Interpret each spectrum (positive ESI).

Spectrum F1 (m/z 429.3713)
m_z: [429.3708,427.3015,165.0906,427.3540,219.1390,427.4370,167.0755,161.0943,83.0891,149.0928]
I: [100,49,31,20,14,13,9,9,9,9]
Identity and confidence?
Best ion formula, uncertain: C29H49O2+. RT = 12.4 min

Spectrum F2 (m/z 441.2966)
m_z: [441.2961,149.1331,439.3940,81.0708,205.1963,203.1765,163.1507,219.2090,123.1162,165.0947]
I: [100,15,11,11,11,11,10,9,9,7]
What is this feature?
Best ion formula, uncertain: C28H41O4+. A better scan would help confirm this. RT = 12.0 min

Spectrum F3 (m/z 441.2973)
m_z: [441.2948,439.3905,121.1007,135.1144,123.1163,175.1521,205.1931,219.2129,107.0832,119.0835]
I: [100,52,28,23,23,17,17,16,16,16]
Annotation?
Best ion formula, uncertain: C26H42NaO4+. RT = 12.0 min

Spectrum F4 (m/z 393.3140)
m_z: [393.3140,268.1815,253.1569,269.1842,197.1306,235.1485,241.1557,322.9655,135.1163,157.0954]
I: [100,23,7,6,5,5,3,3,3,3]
label: ["C28H41O+ precursor","C19H24O+•","C18H21O+",null,"C15H17+",null,null,null,"C10H15+",null]
Annotation?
Best ion formula, uncertain: C28H41O+. Confidence 0.68. RT = 12.3 min.
Chance of each structure: Ergosterol peroxide, CC(C)C(C)C=CC(C)C1CCC2C1(C)CCC1C23C=CC2(CC(O)CCC12C)OO3 as [M+H-2H2O]+, p=0.26; Ananstrep C, CC(C)C(C)C=CC(C)C1CCC2C3=C(CCC21C)C1(C)CCC(O)CC12OC2C3O as [M+H-2H2O]+, p=0.03; C=C1C(c2cc3c(cc2C)OC(C)(C)C=C3)=CC(C)(CCCCCC)CC1(C)C as [M+H]+, p=0.03; something else, p=0.68

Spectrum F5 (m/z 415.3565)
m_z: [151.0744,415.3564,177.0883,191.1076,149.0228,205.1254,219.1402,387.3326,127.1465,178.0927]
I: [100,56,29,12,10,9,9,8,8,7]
label: ["C9H11O2+","C28H47O2+ precursor",null,null,null,null,null,null,"C9H19+",null]
What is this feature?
Best ion formula, uncertain: C28H47O2+. Class: Prenol lipids. Confidence 0.59. RT = 12.1 min.
Chance of each structure for C28H46O2 [M+H]+: CC(C)=CCCC(C)CCCC(C)CCCC1(C)CCc2c(C)c(O)cc(C)c2O1, p=0.14; CC(C)=CCCC(C)CCCC(C)CCCC1(C)CCc2cc(O)c(C)c(C)c2O1, p=0.10; CC(=CCCC(C)CCCC1(C)CCc2c(C)c(O)cc(C)c2O1)CCCC(C)C, p=0.08; CC(=CCCC(C)CCCC1(C)CCc2cc(O)c(C)c(C)c2O1)CCCC(C)C, p=0.08; CC(=CCCC1(C)CCc2cc(O)c(C)c(C)c2O1)CCCC(C)CCCC(C)C, p=0.07; something else, p=0.53

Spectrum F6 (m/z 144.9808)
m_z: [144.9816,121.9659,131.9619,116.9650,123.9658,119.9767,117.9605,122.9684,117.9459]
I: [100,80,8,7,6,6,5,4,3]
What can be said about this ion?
Likely inorganic or metal-containing ion. Confidence 0.80. RT = 12.2 min

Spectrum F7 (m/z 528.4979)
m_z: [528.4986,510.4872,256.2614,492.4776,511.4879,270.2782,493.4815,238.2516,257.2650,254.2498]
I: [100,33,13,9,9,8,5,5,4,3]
label: ["C32H66NO4+ precursor","C32H64NO3+","C16H34NO+",null,null,"C17H36NO+",null,"C16H32N+",null,null]
Best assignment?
Ion C32H66NO4+, likely [M+H]+ of C32H65NO4; structure open. A better scan would help confirm this. Confidence 0.75. RT = 12.2 min

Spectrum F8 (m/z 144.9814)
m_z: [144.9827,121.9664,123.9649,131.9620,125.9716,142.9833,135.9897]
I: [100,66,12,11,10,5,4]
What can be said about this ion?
Likely inorganic or metal-containing ion. Confidence 0.80. RT = 12.1 min

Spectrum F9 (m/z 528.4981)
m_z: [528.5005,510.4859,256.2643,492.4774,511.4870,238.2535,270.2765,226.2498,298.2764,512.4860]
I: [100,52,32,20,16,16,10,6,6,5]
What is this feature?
Neutral losses: H2O to 510.4859, 2 H2O to 492.4774. No formula scored well. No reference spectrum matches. RT = 12.2 min

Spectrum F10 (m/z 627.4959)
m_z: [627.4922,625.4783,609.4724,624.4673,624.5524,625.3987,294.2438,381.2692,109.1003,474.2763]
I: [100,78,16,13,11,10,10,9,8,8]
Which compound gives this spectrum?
Best ion formula, uncertain: C35H67N2O7+. A better scan would help confirm this. RT = 12.4 min

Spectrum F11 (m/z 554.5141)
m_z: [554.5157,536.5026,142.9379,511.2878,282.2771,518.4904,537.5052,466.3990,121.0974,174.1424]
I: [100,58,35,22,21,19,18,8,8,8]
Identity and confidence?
Neutral losses: H2O to 536.5026, 2 H2O to 518.4904. No formula scored well. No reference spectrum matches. RT = 12.4 min

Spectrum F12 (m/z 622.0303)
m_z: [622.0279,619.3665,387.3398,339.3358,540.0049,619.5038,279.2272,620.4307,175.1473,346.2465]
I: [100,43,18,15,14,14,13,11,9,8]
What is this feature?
No formula scored well. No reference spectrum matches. RT = 12.4 min

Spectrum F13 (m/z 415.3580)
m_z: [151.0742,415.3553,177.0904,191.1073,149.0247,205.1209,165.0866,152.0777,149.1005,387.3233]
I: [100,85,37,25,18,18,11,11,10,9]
label: ["C9H11O2+","C28H47O2+ precursor","C11H13O2+",null,null,"C13H17O2+",null,null,null,"C26H43O2+"]
Best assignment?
Best ion formula, uncertain: C28H47O2+. A better scan would help confirm this. Confidence 0.75. RT = 12.1 min.
Chance of each structure for C28H46O2 [M+H]+: CC(=CCCC(C)CCCC1(C)CCc2cc(O)c(C)c(C)c2O1)CCCC(C)C, p=0.10; CC(C)=CCCC(C)CCCC(C)CCCC1(C)CCc2cc(O)c(C)c(C)c2O1, p=0.09; CC(=CCCC(C)CCCC1(C)CCc2c(C)c(O)cc(C)c2O1)CCCC(C)C, p=0.07; CC(=CCCC1(C)CCc2cc(O)c(C)c(C)c2O1)CCCC(C)CCCC(C)C, p=0.06; CC(C)=CCCC(C)CCCC(C)CCCC1(C)CCc2c(C)c(O)cc(C)c2O1, p=0.05; something else, p=0.63

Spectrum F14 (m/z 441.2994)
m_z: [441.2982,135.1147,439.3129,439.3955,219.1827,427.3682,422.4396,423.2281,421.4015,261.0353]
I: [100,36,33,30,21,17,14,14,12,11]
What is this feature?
Best ion formula, uncertain: C28H41O4+. A better scan would help confirm this. Some main peaks are unassigned, so the spectrum may be mixed. RT = 12.1 min

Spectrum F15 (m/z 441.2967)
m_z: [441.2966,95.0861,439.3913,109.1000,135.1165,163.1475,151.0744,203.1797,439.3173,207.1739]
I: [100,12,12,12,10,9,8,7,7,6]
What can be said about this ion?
Best ion formula, uncertain: C26H42NaO4+. A better scan would help confirm this. RT = 12.0 min

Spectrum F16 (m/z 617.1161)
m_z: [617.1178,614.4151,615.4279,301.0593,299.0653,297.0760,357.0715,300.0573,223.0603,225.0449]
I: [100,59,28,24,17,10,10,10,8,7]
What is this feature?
No formula scored well. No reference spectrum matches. RT = 12.3 min

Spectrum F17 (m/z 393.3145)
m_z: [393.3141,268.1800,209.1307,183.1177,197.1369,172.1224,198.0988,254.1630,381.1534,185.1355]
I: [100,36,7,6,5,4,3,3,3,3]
label: ["C28H41O+ precursor","C19H24O+•","C16H17+",null,null,null,null,null,null,null]
Which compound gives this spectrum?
Best ion formula, uncertain: C28H41O+. Confidence 0.59. RT = 12.3 min.
Chance of each structure for C28H40O [M+H]+: CC(C)C(C)C=CC(C)C1CCC2C3=C(C=CC21C)C1(C)CCC(O)C=C1C=C3, p=0.05; Citreoanthrasteroide B, Cc1c2c(cc3c1CC(O)CC3)C1CCC(C(C)C=CC(C)C(C)C)C1(C)C=C2, p=0.04; C=C(C=CC(C)C1CCC2C3=CC=C4CCCCC4(C)C3CCC21C)C(C)C=O, p=0.03; something else, p=0.88

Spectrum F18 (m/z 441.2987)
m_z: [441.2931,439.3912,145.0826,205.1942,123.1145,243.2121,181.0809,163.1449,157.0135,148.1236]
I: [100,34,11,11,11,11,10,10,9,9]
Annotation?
Best ion formula, uncertain: C26H42NaO4+. A better scan would help confirm this. RT = 12.0 min

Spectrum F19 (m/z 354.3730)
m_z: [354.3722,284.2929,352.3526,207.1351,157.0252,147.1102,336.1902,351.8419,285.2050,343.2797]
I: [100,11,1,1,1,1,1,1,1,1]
label: ["C23H48NO+ precursor","C18H38NO+",null,null,null,null,null,null,null,null]
Annotation?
Ion C23H48NO+, likely [M+H]+ of C23H47NO; structure open. Confidence 0.71. RT = 11.9 min

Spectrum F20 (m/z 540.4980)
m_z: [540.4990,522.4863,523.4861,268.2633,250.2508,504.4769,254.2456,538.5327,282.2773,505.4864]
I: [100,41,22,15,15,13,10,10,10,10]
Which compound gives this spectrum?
Composition C33H66NO4+; not identified further. RT = 12.2 min

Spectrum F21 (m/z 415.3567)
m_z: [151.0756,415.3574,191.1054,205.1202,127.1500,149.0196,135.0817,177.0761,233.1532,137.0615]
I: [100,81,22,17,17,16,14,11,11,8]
label: ["C9H11O2+","C28H47O2+ precursor","C12H15O2+",null,null,null,null,null,"C15H21O2+",null]
Best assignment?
Best ion formula, uncertain: C28H47O2+. Class: Prenol lipids. Confidence 0.59. RT = 12.1 min.
Chance of each structure for C28H46O2 [M+H]+: CC(C)=CCCC(C)CCCC(C)CCCC1(C)CCc2cc(O)c(C)c(C)c2O1, p=0.14; CC(C)=CCCC(C)CCCC(C)CCCC1(C)CCc2c(C)c(O)cc(C)c2O1, p=0.10; CC(=CCCC(C)CCCC1(C)CCc2c(C)c(O)cc(C)c2O1)CCCC(C)C, p=0.09; CC(=CCCC(C)CCCC1(C)CCc2cc(O)c(C)c(C)c2O1)CCCC(C)C, p=0.09; CC(=CCCC1(C)CCc2cc(O)c(C)c(C)c2O1)CCCC(C)CCCC(C)C, p=0.07; something else, p=0.51

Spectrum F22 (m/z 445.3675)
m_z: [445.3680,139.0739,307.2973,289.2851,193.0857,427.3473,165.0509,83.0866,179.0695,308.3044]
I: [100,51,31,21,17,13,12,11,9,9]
label: ["C29H49O3+ precursor","C8H11O2+","C21H39O+",null,"C11H13O3+",null,null,null,"C10H11O3+",null]
What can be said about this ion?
Composition C29H49O3+; not identified further. A better scan would help confirm this. Confidence 0.96. RT = 12.0 min.
Chance of each structure for C29H48O3 [M+H]+: CC(=CCC1=C(C)C(=O)C2(C)OC2(C)C1=O)CCCC(C)CCCC(C)CCCC(C)C, p=0.07; Cc1c(C)c2c(c(C=O)c1O)CCC(C)(CCCC(C)CCCC(C)CCCC(C)C)O2, p=0.03; something else, p=0.90

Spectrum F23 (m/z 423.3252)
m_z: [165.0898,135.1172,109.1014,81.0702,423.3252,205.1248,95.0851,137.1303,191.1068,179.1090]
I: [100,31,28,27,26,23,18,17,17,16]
label: ["C10H13O2+",null,"C8H13+","C6H9+","C29H43O2+ precursor",null,"C7H11+",null,null,null]
Which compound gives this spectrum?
Composition C29H43O2+; not identified further. A better scan would help confirm this. Confidence 0.95. RT = 11.9 min.
Chance of each structure: Vatiquinone, CC(C)=CCCC(C)=CCCC(C)=CCCC(C)(O)CCC1=C(C)C(=O)C(C)=C(C)C1=O as [M+H-H2O]+, p=0.30; CC(C)=CCCC(C)=CC=CC(C)=CCCC1(C)CCc2c(C)c(O)c(C)c(C)c2O1 as [M+H]+, p=0.15; C=CC1CC(=O)C(CC=C(C)CCC=C(C)CCC=C(C)CCC=C(C)C)=C(C)C1=O as [M+H]+, p=0.06; 13'-hydroxy-alpha-tocotrienol, CC(=CCCC(C)=CCCC(C)=CCCC1(C)CCc2c(C)c(O)c(C)c(C)c2O1)CO as [M+H-H2O]+, p=0.03; something else, p=0.46

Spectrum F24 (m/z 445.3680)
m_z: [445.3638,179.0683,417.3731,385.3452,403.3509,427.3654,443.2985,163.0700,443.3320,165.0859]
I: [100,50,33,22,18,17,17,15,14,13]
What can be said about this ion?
Best ion formula, uncertain: C29H49O3+. A better scan would help confirm this. Some main peaks are unassigned, so the spectrum may be mixed. RT = 11.9 min

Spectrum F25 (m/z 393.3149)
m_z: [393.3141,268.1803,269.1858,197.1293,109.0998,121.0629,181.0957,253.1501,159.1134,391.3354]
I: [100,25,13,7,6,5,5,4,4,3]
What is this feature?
Best ion formula, uncertain: C28H41O+. RT = 12.2 min

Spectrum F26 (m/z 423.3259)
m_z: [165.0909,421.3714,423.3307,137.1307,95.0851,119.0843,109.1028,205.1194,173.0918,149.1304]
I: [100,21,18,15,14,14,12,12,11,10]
label: ["C10H13O2+",null,null,null,"C7H11+","C9H11+",null,null,null,null]
Best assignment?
Composition C29H43O2+; not identified further. A better scan would help confirm this. Confidence 0.95. RT = 12.0 min.
Chance of each structure: Vatiquinone, CC(C)=CCCC(C)=CCCC(C)=CCCC(C)(O)CCC1=C(C)C(=O)C(C)=C(C)C1=O as [M+H-H2O]+, p=0.30; CC(C)=CCCC(C)=CC=CC(C)=CCCC1(C)CCc2c(C)c(O)c(C)c(C)c2O1 as [M+H]+, p=0.12; something else, p=0.58

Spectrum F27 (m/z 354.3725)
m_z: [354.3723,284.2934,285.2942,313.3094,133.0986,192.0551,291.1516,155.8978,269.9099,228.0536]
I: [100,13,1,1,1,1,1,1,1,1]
label: ["C23H48NO+ precursor","C18H38NO+",null,null,null,null,null,null,null,null]
Annotation?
Best ion formula, uncertain: C23H48NO+. Confidence 0.70. RT = 11.8 min.
Chance of each structure for C23H47NO [M+H]+: N-pentan-3-yloctadecanamide, CCCCCCCCCCCCCCCCCC(=O)NC(CC)CC, p=0.05; amylamine-C18:0, CCCCCCCCCCCCCCCCCC(=O)NCCCCC, p=0.05; something else, p=0.90

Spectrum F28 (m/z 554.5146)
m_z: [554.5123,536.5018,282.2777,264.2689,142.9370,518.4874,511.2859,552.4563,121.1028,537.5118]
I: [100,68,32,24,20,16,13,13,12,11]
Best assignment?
Best ion formula, uncertain: C34H68NO4+. RT = 12.4 min

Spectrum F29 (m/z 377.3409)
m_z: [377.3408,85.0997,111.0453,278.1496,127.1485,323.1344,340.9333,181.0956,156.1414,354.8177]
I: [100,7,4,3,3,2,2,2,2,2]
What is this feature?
No formula scored well. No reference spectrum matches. RT = 11.9 min

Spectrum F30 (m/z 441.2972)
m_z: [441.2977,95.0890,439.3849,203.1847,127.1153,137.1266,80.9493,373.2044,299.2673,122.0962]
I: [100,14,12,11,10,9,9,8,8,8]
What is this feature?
Best ion formula, uncertain: C26H42NaO4+. A better scan would help confirm this. RT = 11.9 min

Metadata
Organism: Mus musculus
Instrument: maXis
Material: feces
Treatment: saline, Streptococcus
Title: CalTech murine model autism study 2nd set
